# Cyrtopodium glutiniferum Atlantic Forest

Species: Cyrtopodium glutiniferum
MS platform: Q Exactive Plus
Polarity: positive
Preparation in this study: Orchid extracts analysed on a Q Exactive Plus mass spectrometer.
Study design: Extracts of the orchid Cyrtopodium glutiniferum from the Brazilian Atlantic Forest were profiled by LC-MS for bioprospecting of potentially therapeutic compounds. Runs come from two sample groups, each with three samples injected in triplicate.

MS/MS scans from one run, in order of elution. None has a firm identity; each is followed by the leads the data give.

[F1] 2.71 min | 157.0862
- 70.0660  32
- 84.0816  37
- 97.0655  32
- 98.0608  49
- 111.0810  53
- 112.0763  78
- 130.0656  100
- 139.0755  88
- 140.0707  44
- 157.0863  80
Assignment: Mass differences fit H2O to 139.0755, CH2O2 to 111.0810, C2H4O2 to 97.0655. By mass alone: 112.0763 C6H10NO+, 111.0810 C7H11O+, 98.0608 C5H8NO+, 97.0655 C6H9O+, 84.0816 C5H10N+. Possible markers: 84.0816 (lysine or pipecolate immonium). No confident formula. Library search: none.

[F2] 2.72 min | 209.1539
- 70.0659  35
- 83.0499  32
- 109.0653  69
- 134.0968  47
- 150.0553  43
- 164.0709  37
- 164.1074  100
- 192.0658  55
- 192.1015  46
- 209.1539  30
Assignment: By mass alone: 164.1074 C10H14NO+, 134.0968 C9H12N+, 109.0653 C7H9O+, 83.0499 C5H7O+. No confident formula. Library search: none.

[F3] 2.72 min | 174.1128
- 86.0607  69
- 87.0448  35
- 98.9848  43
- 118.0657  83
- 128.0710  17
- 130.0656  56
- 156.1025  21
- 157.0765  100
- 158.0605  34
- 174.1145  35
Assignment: C8H16NO3+; most likely C8H15NO3 as [M+H]+. No structure assigned.

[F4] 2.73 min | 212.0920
- 70.0660  28 C4H8N+ loss of C6H6O4
- 88.0764  64 C4H10NO+ loss of C6H4O3
- 107.0498  29 C7H7O+ loss of C3H7NO3
- 130.0506  41 C5H8NO3+ loss of C5H6O
- 151.0393  29 C8H7O3+ loss of C2H7NO
- 167.0708  100 C9H11O3+ loss of CH3NO
- 168.1018  36 C9H14NO2+ loss of CO2
- 185.0710  31
- 195.1146  28
- 196.0978  61
Assignment: C10H14NO4+; most likely C10H13NO4 as [M+H]+. No structure assigned. Estimated probability 0.76.

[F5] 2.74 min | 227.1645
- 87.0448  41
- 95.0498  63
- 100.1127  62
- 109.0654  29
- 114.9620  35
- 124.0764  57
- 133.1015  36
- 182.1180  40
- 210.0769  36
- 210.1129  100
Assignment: By mass alone: 109.0654 C7H9O+, 95.0498 C6H7O+, 87.0448 C4H7O2+. No confident formula. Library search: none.

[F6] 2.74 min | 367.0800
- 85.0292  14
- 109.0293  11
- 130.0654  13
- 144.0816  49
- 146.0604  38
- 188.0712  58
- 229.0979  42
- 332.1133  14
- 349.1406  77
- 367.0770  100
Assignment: By mass alone: 146.0604 C9H8NO+, 144.0816 C10H10N+, 130.0654 C9H8N+, 109.0293 C6H5O2+, 85.0292 C4H5O2+. Possible markers: 130.0654 (indole methylene). No confident formula. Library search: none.

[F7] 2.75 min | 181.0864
- 67.0551  30 C5H7+ loss of C5H6O3
- 93.0706  43 C7H9+ loss of C3H4O3
- 122.0606  27
- 135.0806  70 C9H11O+ loss of CH2O2
- 136.0760  100
- 153.0914  70 C9H13O2+ loss of CO
- 164.0709  42
- 164.1074  34
- 165.0553  28 C9H9O3+ loss of CH4
- 181.0856  38 precursor
Assignment: The ion is C10H13O3+. Estimated probability 0.98.

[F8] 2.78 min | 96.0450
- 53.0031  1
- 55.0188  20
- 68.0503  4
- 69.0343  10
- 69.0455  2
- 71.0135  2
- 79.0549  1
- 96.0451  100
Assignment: Mass differences fit HCN to 69.0343, CO to 68.0503. No confident formula. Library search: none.
